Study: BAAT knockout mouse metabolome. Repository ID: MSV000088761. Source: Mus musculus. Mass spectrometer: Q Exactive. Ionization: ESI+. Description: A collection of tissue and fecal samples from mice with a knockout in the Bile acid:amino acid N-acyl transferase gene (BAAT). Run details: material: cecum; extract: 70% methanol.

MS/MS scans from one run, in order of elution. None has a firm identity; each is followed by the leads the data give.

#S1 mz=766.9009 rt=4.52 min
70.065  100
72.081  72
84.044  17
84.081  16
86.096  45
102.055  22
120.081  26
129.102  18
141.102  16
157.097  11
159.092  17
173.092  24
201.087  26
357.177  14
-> Low-mass fragments fit 173.092 C7H13N2O3+, 159.092 C10H11N2+, 157.097 C7H13N2O2+, 141.102 C7H13N2O+, 129.102 C6H13N2O+, 120.081 C8H10N+, 102.055 C4H8NO2+, 86.096 C5H12N+, 84.081 C5H10N+, 84.044 C4H6NO+, 72.081 C4H10N+, 70.065 C4H8N+. Commonly read as 159.092 (tryptophan immonium), 120.081 (phenylalanine immonium), 86.096 (leucine or isoleucine immonium), though other structures fit. No confident formula. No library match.

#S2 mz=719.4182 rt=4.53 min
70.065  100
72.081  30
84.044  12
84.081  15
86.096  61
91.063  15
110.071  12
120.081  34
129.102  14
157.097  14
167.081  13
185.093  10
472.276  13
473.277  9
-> Tentative composition C35H56N7O9+. The selected precursor is its M+1 isotope peak.

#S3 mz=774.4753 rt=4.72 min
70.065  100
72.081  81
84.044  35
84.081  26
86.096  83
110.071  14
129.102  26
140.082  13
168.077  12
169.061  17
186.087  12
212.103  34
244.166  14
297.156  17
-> Likely formula C39H63N7O9 ([M+H]+, ion C39H64N7O9+).
Possible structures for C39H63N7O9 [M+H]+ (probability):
  CCC(C)C(NC(=O)C1CCCN1CC(O)C(Cc1ccccc1)NC(=O)C(CC(N)=O)NC(=O)C(CC(C)C)NC(C)=O)C(=O)NC(C(=O)OC)C(C)C: 0.38
  none of these: 0.62
Fragment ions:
  70.065 C4H8N+
  72.081 C4H10N+
  84.044 C4H6NO+
  84.081 C5H10N+
  86.096 C5H12N+
  110.071 C5H8N3+
  129.102 C6H13N2O+
  140.082 C6H10N3O+
  168.077 C7H10N3O2+
  169.061 C7H9N2O3+
  186.087 C7H12N3O3+
  212.103 C9H14N3O3+
  244.166 C11H22N3O3+
  297.156 C13H21N4O4+
